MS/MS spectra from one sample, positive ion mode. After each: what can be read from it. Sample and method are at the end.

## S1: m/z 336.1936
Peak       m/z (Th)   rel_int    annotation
1          143.119    100        C7H15N2O+
2          120.082    73         C8H10N+
3          86.095     56
4          334.169    53
5          240.160    51         C13H22NO3+ (C4H4N2O lost)
6          166.086    44         C9H12NO2+
7          171.116    38         C13H15+
8          208.062    34         C10H10NO4+
9          288.169    29
10         136.063    25
11         205.099    17         C11H13N2O2+
12         270.157    14
13         129.106    14
14         222.154    13
15         192.140    13         C12H18NO+
16         159.096    13
17         260.163    13         C11H22N3O4+ (C6H4 lost)
18         289.178    12
19         279.170    12         C15H23N2O3+ (C2H3NO lost)
20         130.065    12         C9H8N+
21         133.035    12
22         182.086    12
23         317.666    11
24         137.046    11
25         166.063    11         C7H8N3O2+
26         163.047    11
27         229.087    11         C14H13O3+
28         116.075    11
Result: C17H26N3O4+; most likely C17H25N3O4 as [M+H]+. No structure assigned. Confidence 0.89. It comes off at 2.9 min.

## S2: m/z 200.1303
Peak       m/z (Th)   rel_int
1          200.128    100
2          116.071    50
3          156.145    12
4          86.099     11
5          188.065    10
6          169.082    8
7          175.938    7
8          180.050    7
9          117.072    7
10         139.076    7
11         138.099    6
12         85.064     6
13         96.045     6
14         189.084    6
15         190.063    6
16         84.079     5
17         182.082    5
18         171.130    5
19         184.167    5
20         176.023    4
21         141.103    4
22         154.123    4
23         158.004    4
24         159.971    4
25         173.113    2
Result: The ion is C10H18NO3+. This scan alone may not settle the call. It comes off at 2.9 min.

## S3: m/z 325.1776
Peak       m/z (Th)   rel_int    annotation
1          126.092    100        C7H12NO+
2          182.083    86         C9H12NO3+
3          164.074    38
4          325.174    29
5          229.157    27         C11H21N2O3+ (C5H4O2 lost)
6          116.071    20         C5H10NO2+
7          200.096    18         C9H14NO4+
8          86.098     17         C5H12N+
9          183.086    15
10         136.076    13         C8H10NO+
11         83.086     12         C6H11+
12         197.129    11         C10H17N2O2+
13         127.098    11
14         137.062    10         C8H9O2+
15         165.075    9
16         308.150    9          C16H22NO5+ (NH3 lost)
17         132.105    8          C6H14NO2+
18         323.233    8
19         215.140    8          C10H19N2O3+
20         120.082    8          C8H10N+
21         185.108    8
22         137.080    7
23         323.150    7
24         203.123    7
25         129.107    6
26         112.115    6          C7H14N+
27         213.160    6          C11H21N2O2+
28         227.142    6          C11H19N2O3+ (C5H6O2 lost)
Result: Best ion formula, uncertain: C16H25N2O5+. This ion alone may not settle the call. Confidence 0.63. It comes off at 2.9 min.

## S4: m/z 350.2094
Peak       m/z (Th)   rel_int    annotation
1          201.124    100        C9H17N2O3+
2          86.096     82         C5H12N+
3          185.130    63         C9H17N2O2+
4          350.210    60         C18H28N3O4+ (precursor)
5          120.082    55         C8H10N+
6          315.197    42
7          157.136    39         C8H17N2O+
8          297.180    33         C15H25N2O4+ (C3H3N lost)
9          243.151    28         C15H19N2O+
10         333.209    28
11         348.206    27
12         121.040    27         C6H5N2O+
13         229.122    24
14         116.069    20
15         348.705    20
16         348.140    19
17         143.097    19
18         169.105    18
19         333.180    18         C18H25N2O4+ (NH3 lost)
20         215.146    17         C15H19O+
21         267.112    17
22         223.133    16
23         269.191    16
24         139.048    16
25         147.115    16         C6H15N2O2+
26         331.096    16
27         332.241    15
28         343.219    14
Result: Best ion formula, uncertain: C18H28N3O4+. Confidence 0.57. It comes off at 2.9 min.

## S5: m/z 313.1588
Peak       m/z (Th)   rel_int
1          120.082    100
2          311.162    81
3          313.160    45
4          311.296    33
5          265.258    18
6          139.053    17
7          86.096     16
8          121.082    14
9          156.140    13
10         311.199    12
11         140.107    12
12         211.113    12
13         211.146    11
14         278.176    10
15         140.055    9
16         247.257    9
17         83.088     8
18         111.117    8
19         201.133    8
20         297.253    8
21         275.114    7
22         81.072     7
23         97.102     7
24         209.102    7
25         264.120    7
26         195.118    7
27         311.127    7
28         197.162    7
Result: Best ion formula, uncertain: C18H21N2O3+. This scan alone may not settle the call. It comes off at 2.9 min.

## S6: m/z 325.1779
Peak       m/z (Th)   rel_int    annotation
1          126.093    100        C7H12NO+
2          182.083    76         C9H12NO3+
3          164.074    62
4          136.079    41
5          86.097     32         C5H12N+
6          325.179    28         C16H25N2O5+ (precursor)
7          200.093    26         C9H14NO4+
8          323.189    19
9          110.071    18
10         323.167    17
11         165.060    15
12         130.067    13         C9H8N+
13         132.105    13         C6H14NO2+
14         213.161    13         C11H21N2O2+
15         118.091    12
16         195.114    11         C10H15N2O2+
17         229.158    11         C11H21N2O3+ (C5H4O2 lost)
18         127.088    11         C6H11N2O+
19         311.305    10
20         259.081    10
21         120.084    10
22         151.071    10         C4H11N2O4+
23         183.082    9          C13H11O+
24         308.330    9
25         116.072    9          C5H10NO2+
26         132.041    9
27         211.129    9          C7H19N2O5+
28         211.114    9          C15H15O+
Result: Best ion formula, uncertain: C16H25N2O5+. This ion alone may not settle the call. Confidence 0.67. It comes off at 2.9 min.

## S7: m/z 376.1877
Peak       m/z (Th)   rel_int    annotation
1          376.188    100        C19H26N3O5+ (precursor)
2          116.073    47         C5H10NO2+
3          86.096     42         C5H12N+
4          120.081    33         C8H10N+
5          279.132    23
6          374.230    22
7          245.189    17         C17H25O+
8          233.166    17         C14H21N2O+
9          243.134    14         C11H19N2O4+
10         261.161    12         C15H21N2O2+
11         374.175    9
12         205.098    7          C11H13N2O2+
13         136.083    6
14         87.097     6
15         202.127    6
16         215.144    6          C15H19O+
17         261.118    6
18         217.135    5          C13H17N2O+
19         228.180    5
20         233.128    5
21         232.119    5          C10H18NO5+
22         169.107    5
23         227.118    5          C14H15N2O+
24         233.096    5
25         335.165    5          C17H23N2O5+ (C2H3N lost)
26         129.105    4          C6H13N2O+
27         149.072    4          C8H9N2O+
28         249.119    4
Result: Best ion formula, uncertain: C19H26N3O5+. This scan alone may not settle the call. Confidence 0.68. It comes off at 2.9 min.

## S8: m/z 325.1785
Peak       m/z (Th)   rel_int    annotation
1          182.083    100        C9H12NO3+
2          126.093    89         C7H12NO+
3          136.078    54         C8H10NO+
4          164.072    50         C9H10NO2+
5          325.176    26         C16H25N2O5+ (precursor)
6          124.076    16         C7H10NO+
7          200.094    14         C9H14NO4+
8          229.155    14         C11H21N2O3+ (C5H4O2 lost)
9          83.085     13         C6H11+
10         86.096     13         C5H12N+
11         183.087    11
12         165.054    10         C9H9O3+
13         323.165    9
14         165.078    7
15         137.061    7          C8H9O2+
16         308.154    6          C16H22NO5+ (NH3 lost)
17         323.102    6
18         132.082    6          C9H10N+
19         305.141    5
20         127.094    5
21         120.081    5          C8H10N+
22         121.089    5
23         311.292    5
24         117.072    5          C9H9+
25         143.109    4          C8H15O2+
26         129.105    4
Result: Best ion formula, uncertain: C16H25N2O5+. Confidence 0.58. It comes off at 2.8 min.

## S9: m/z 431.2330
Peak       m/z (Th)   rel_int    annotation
1          431.234    100        C22H31N4O5+ (precursor)
2          86.095     60         C5H12N+
3          120.082    52         C8H10N+
4          141.104    46         C7H13N2O+
5          316.168    46         C17H22N3O3+
6          116.073    35         C5H10NO2+
7          217.139    29
8          169.100    28         C8H13N2O2+
9          263.143    28
10         213.166    26         C16H21+
11         143.119    24         C7H15N2O+
12         429.265    21
13         243.138    18
14         132.104    17         C6H14NO2+
15         429.222    16
16         171.114    16         C8H15N2O2+
17         245.133    15
18         126.057    14         C6H8NO2+
19         229.157    14         C11H21N2O3+
20         84.047     13
21         199.183    13         C11H23N2O+
22         261.149    12
23         185.167    12         C10H21N2O+
24         201.125    12         C9H17N2O3+
25         317.168    11         C21H21N2O+
26         197.128    10
27         413.238    10
28         331.179    10         C17H23N4O3+
Result: Best ion formula, uncertain: C22H31N4O5+. This scan alone may not settle the call. Confidence 0.79. It comes off at 2.9 min.

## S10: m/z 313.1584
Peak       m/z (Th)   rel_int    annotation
1          120.081    100        C8H10N+
2          313.161    32
3          166.089    14         C9H12NO2+
4          311.160    12
5          295.171    8
6          121.084    8
7          267.176    6
8          311.116    6
9          86.095     6          C5H12N+
10         229.154    5
11         95.086     5          C7H11+
12         245.098    5
13         265.251    5
14         254.166    4
15         167.091    4
16         116.073    4          C5H10NO2+
17         192.105    4          C11H14NO2+
Result: [M+H]+ of C18H20N2O3; a weak lead is Phe-Phe, NC(Cc1ccccc1)C(=O)NC(Cc1ccccc1)C(=O)O or something close to it. This scan alone may not settle the call. Confidence 0.51. It comes off at 2.8 min.
Ranked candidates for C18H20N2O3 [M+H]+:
  Phe-Phe, NC(Cc1ccccc1)C(=O)NC(Cc1ccccc1)C(=O)O 51%
  something else 49%

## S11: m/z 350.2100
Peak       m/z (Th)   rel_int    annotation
1          201.126    100        C9H17N2O3+
2          185.129    71         C9H17N2O2+
3          157.135    61         C8H17N2O+
4          86.097     59         C5H12N+
5          350.207    51         C18H28N3O4+ (precursor)
6          348.195    50
7          210.115    40         C11H16NO3+
8          166.087    38         C9H12NO2+
9          250.153    38
10         120.083    36         C8H10N+
11         348.126    31
12         211.148    31
13         90.057     30         C3H8NO2+
14         116.072    30         C5H10NO2+
15         121.041    23         C6H5N2O+
16         164.072    23         C9H10NO2+
17         229.123    21
18         249.121    21
19         229.157    20         C11H21N2O3+
20         175.084    19
21         249.102    19
22         110.077    19
23         118.086    19         C5H12NO2+
24         139.051    18         C6H7N2O2+
25         268.111    18
26         132.101    17         C6H14NO2+
27         159.096    17
28         234.127    16         C12H16N3O2+
Result: C18H28N3O4+; most likely C18H27N3O4 as [M+H]+. No structure assigned. This scan alone may not settle the call. Confidence 0.73. It comes off at 2.9 min.
Ranked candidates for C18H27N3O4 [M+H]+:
  Phe-Ala-Ile, CCC(C)C(NC(=O)C(C)NC(=O)C(N)Cc1ccccc1)C(=O)O 25%
  Ala-Phe-Ile, CCC(C)C(NC(=O)C(Cc1ccccc1)NC(=O)C(C)N)C(=O)O 14%
  Ala-Phe-Leu, CC(C)CC(NC(=O)C(Cc1ccccc1)NC(=O)C(C)N)C(=O)O 7%
  Phe-Ile-Ala, CCC(C)C(NC(=O)C(N)Cc1ccccc1)C(=O)NC(C)C(=O)O 3%
  Phe-Ala-Leu, CC(C)CC(NC(=O)C(C)NC(=O)C(N)Cc1ccccc1)C(=O)O 3%
  something else 48%

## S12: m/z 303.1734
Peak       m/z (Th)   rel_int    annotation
1          180.105    100        C10H14NO2+
2          241.158    42
3          164.073    35         C9H10NO2+
4          303.172    34         C17H23N2O3+ (precursor)
5          223.147    32         C12H19N2O2+ (C5H4O lost)
6          124.077    30         C7H10NO+
7          181.106    26
8          136.080    20
9          120.083    19         C8H10N+
10         182.084    18         C9H12NO3+
11         301.193    17
12         224.152    16
13         86.097     13         C5H12N+
14         138.094    13         C8H12NO+
15         146.030    12
16         154.123    11         C9H16NO+
17         211.076    9          C14H11O2+ (C3H12N2O lost)
18         198.152    9          C11H20NO2+
19         157.102    8          C12H13+
20         179.097    8
21         223.117    8
22         116.071    8          C5H10NO2+
23         183.078    7          C8H11N2O3+
24         247.150    7
25         166.091    7
26         152.074    7
27         167.077    7
28         213.116    7
Result: Best ion formula, uncertain: C17H23N2O3+. This scan alone may not settle the call. Confidence 0.53. It comes off at 2.9 min.

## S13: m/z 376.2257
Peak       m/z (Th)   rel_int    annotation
1          116.071    100        C5H10NO2+
2          376.227    76         C20H30N3O4+ (precursor)
3          243.135    70         C11H19N2O4+
4          86.097     69         C5H12N+
5          261.162    53         C15H21N2O2+
6          279.133    40
7          374.231    38
8          120.083    33         C8H10N+
9          233.169    24         C14H21N2O+
10         215.141    23         C10H19N2O3+
11         263.144    21
12         233.127    21
13         245.191    19
14         261.128    17
15         132.101    16
16         197.132    16
17         202.124    16         C13H16NO+
18         374.172    14
19         244.142    11
20         102.052    11
21         327.122    11
22         140.107    10         C8H14NO+
23         217.137    10         C13H17N2O+
24         260.195    10
25         227.146    10         C16H19O+
26         81.071     9          C6H9+
27         187.099    9          C9H15O4+
28         280.141    9
Result: C20H30N3O4+; most likely C20H29N3O4 as [M+H]+. No structure assigned. This scan alone may not settle the call. Confidence 0.81. It comes off at 2.9 min.

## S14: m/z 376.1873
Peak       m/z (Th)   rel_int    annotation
1          376.186    100        C19H26N3O5+ (precursor)
2          116.071    48         C5H10NO2+
3          86.097     30         C5H12N+
4          374.228    24
5          261.162    17         C15H21N2O2+
6          279.130    14
7          243.135    14         C11H19N2O4+
8          120.082    12         C8H10N+
9          233.171    10
10         215.140    9          C10H19N2O3+
11         245.193    8          C17H25O+
12         227.142    6          C11H19N2O3+
13         133.033    5
14         328.678    5
15         129.102    5          C6H13N2O+
16         261.122    5
17         197.133    5          C15H17+
18         209.095    5          C10H13N2O3+
19         225.132    4
20         166.053    4          C8H8NO3+
21         136.076    4          C8H10NO+
22         157.098    4          C7H13N2O2+
23         130.067    4          C9H8N+
24         84.082     4          C5H10N+
25         263.139    4          C14H19N2O3+
26         101.072    3          C4H9N2O+
27         159.092    3          C10H11N2+
28         133.107    3
Result: Best ion formula, uncertain: C19H26N3O5+. This scan alone may not settle the call. Confidence 0.64. It comes off at 2.9 min.

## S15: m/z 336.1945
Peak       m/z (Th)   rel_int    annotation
1          86.097     100        C5H12N+
2          171.115    92         C8H15N2O2+
3          120.083    91         C8H10N+
4          334.170    88
5          143.120    79         C7H15N2O+
6          240.163    56         C13H22NO3+ (C4H4N2O lost)
7          336.197    52         C17H26N3O4+ (precursor)
8          205.100    50         C11H13N2O2+
9          208.066    49
10         147.114    38         C6H15N2O2+
11         166.090    37
12         116.072    36         C5H10NO2+
13         180.104    32         C10H14NO2+
14         195.090    32
15         159.091    29
16         222.151    28         C13H20NO2+
17         136.073    27         C3H10N3O3+
18         133.031    27         C8H5O2+
19         214.110    26         C10H16NO4+
20         288.166    25
21         289.169    25
22         263.146    24
23         199.147    23
24         133.103    22         C10H13+
25         290.180    21
26         325.697    21
27         129.104    20         C6H13N2O+
28         98.098     20         C6H12N+
Result: Best ion formula, uncertain: C17H26N3O4+. This scan alone may not settle the call. Confidence 0.86. It comes off at 2.9 min.
Ranked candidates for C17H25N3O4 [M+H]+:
  Phe-Ala-Val, CC(NC(=O)C(N)Cc1ccccc1)C(=O)NC(C(=O)O)C(C)C 12%
  Phe-Gly-Leu, CC(C)CC(NC(=O)CNC(=O)C(N)Cc1ccccc1)C(=O)O 9%
  Leu-Gly-Phe, CC(C)CC(N)C(=O)NCC(=O)NC(Cc1ccccc1)C(=O)O 7%
  Gly-Phe-Ile, CCC(C)C(NC(=O)C(Cc1ccccc1)NC(=O)CN)C(=O)O 7%
  Phe-Gly-Ile, CCC(C)C(NC(=O)CNC(=O)C(N)Cc1ccccc1)C(=O)O 5%
  something else 60%

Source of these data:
Organism or sample type: Mus musculus
Mass spectrometer: maXis
Preparation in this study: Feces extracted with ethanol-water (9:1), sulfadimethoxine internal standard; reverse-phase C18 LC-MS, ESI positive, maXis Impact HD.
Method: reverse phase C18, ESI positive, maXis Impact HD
Health: NASH, HCC, CD8KO
Material: feces
Extract: ethanol-water (9:1)
Strain: C57Bl/6
Antibiotics: none
Time: 11 months
Genotype: Cd8a knockout
Treatment: high-fat diet
Dataset: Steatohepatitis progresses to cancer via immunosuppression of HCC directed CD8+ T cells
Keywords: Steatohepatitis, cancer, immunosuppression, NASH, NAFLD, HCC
